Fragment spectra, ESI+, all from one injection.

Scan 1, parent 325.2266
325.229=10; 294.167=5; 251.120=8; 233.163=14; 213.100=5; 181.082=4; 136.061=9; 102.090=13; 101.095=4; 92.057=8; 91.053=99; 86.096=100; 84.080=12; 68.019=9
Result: Unknown. RT 13.5 min.

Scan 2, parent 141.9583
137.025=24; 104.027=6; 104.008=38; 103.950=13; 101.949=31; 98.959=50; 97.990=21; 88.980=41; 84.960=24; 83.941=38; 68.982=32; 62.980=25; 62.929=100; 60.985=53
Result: Reads as inorganic or metal-containing ion. (p = 0.65). RT 13.5 min.

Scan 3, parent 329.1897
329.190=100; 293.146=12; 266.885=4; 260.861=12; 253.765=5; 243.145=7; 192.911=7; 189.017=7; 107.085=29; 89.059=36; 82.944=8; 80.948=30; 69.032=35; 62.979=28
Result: No confident match or formula. RT 13.6 min.

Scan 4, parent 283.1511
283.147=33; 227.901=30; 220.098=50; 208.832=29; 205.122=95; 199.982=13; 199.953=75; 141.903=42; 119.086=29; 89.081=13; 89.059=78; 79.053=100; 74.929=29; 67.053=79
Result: Not annotated. RT 13.6 min.

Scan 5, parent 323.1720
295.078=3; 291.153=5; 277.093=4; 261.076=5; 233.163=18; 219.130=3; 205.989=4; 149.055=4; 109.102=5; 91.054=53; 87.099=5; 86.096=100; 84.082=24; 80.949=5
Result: No confident match or formula. RT 13.7 min.

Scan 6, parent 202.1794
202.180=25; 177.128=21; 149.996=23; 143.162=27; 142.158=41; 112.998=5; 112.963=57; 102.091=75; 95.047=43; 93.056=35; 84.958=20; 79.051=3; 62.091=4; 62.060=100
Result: Fragment formulas: 142.158 C9H20N+, 102.091 C5H12NO+, 62.060 C2H8NO+. Tentatively 4-Hydroxy-1-(2-hydroxyethyl)-2,2,6,6-tetramethylpiperidine, CC1(C)CC(O)CC(C)(C)N1CCO (C11H23NO2, [M+H]+). RT 13.7 min.

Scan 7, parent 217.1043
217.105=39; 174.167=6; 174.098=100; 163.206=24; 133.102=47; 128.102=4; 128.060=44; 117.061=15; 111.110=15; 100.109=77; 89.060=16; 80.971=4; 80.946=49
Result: Neutral losses: HNCO to 174.098. RT 13.7 min.

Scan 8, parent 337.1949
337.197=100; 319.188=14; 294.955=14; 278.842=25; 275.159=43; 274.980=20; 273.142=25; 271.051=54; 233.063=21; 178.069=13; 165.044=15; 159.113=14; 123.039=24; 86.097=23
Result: No confident match or formula. RT 13.7 min.

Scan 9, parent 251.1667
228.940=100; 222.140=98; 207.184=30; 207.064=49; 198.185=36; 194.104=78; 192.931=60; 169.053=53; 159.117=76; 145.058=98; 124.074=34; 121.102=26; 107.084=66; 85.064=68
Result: No annotation. RT 13.7 min.

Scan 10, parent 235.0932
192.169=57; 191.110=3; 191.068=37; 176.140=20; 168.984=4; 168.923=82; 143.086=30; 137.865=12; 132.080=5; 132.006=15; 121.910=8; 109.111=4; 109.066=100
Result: Tentative composition C11H16NaO4+. This ion alone may not settle the call. Much of the strong signal is not assigned to this ion. RT 13.8 min.

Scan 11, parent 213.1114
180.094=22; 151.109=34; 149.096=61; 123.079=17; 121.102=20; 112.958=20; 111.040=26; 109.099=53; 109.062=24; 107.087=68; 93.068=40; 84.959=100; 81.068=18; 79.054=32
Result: Fragment formulas: 149.096 C10H13O+, 121.102 C9H13+, 79.054 C6H7+. Tentative composition C11H17O4+. Much of the strong signal is not assigned to this ion. RT 13.8 min.

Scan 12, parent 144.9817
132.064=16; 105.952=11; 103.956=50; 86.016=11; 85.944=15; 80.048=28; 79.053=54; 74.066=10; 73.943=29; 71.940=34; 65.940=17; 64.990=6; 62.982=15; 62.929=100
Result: Reads as inorganic or metal-containing ion. A better scan would help confirm this. (p = 0.77). RT 13.8 min.

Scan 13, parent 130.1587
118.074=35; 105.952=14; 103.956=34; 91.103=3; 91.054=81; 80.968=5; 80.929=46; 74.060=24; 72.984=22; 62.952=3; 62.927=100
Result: Tentative composition C8H20N+. Much of the strong signal is not assigned to this ion. RT 13.8 min.

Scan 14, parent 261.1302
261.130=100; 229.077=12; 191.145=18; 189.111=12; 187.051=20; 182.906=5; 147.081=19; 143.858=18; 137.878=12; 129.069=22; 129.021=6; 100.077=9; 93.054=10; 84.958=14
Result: No annotation. RT 13.8 min.

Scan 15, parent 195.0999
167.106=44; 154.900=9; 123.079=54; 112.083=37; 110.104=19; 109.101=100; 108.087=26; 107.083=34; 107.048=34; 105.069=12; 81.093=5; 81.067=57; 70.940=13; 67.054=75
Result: Neutral losses: CO to 167.106. RT 13.8 min.

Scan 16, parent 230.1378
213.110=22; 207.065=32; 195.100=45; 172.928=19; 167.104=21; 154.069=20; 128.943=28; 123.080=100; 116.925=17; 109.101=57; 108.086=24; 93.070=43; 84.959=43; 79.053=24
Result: The ion is C11H20NO4+. RT 13.8 min.

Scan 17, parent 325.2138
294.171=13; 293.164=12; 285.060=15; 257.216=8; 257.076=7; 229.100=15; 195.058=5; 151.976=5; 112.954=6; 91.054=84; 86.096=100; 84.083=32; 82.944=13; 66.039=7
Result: Neutral losses: CH5N to 294.171. RT 13.8 min.

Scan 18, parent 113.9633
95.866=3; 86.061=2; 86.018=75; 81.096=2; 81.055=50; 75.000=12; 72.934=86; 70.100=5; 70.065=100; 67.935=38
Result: Reads as inorganic or metal-containing ion. A better scan would help confirm this. (p = 0.65). RT 13.9 min.

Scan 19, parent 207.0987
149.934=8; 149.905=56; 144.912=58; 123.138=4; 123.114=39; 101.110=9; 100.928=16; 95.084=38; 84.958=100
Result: Tentative composition C10H16NaO3+. This ion alone may not settle the call. Much of the strong signal is not assigned to this ion. RT 13.9 min.

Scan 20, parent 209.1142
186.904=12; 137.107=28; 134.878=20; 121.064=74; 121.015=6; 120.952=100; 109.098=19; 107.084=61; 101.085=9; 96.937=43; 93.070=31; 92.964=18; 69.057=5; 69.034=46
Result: No confident match or formula. RT 13.9 min.

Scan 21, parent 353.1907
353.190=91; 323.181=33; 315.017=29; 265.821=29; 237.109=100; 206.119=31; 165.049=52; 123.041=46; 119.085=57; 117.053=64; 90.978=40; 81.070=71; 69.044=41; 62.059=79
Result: Formula candidates: C14H29N2O8+, score 0.11. Neutral losses: CH2O to 323.181. RT 13.9 min.

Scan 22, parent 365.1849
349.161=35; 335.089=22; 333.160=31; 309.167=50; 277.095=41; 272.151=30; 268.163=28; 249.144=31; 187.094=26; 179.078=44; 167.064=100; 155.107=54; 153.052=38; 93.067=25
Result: Neutral losses: CH4O to 333.160. RT 13.9 min.

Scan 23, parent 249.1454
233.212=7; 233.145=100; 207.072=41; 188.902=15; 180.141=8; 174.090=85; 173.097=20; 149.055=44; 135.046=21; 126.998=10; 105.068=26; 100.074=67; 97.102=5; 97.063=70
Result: Tentative composition C13H22NaO3+. Much of the strong signal is not assigned to this ion. RT 13.9 min.

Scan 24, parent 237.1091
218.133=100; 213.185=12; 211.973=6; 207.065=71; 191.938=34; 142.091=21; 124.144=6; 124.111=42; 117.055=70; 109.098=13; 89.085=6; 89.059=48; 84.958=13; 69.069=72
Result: Tentative composition C11H18NaO4+. A better scan would help confirm this. RT 13.9 min.

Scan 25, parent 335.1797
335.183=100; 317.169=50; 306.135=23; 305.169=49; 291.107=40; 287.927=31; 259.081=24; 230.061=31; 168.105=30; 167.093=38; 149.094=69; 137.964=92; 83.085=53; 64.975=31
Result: Neutral losses: H2O to 317.169, CH2O to 305.169. RT 14.0 min.

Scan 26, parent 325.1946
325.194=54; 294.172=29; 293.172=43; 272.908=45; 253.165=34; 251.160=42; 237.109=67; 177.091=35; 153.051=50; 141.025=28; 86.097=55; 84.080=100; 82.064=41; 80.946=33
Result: Unknown. RT 14.0 min.

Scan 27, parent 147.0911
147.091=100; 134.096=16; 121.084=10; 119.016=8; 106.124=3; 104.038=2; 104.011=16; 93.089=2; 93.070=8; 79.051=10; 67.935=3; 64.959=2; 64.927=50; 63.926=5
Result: Tentative composition C9H11N2+. A better scan would help confirm this. RT 14.0 min.

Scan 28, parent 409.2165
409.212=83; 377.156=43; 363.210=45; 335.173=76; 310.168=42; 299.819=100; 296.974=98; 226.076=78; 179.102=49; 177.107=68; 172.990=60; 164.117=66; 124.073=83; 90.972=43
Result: Neutral losses: CH2O2 to 363.210. RT 14.0 min.

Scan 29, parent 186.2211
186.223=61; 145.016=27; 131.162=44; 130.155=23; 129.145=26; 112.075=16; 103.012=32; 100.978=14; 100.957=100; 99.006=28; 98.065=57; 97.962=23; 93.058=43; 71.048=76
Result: Tentative composition C12H28N+. Much of the strong signal is not assigned to this ion. RT 14.0 min.

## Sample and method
Organism or sample type: Homo sapiens
Acquired on: 6540 Q-TOF LC/MS
Material: MAIT cells (CD161+ TCR Va7.2+), intracellular extract
Time: 16 h
Treatment: IL-12/IL-18 plus anti-CD3/CD28
Dataset: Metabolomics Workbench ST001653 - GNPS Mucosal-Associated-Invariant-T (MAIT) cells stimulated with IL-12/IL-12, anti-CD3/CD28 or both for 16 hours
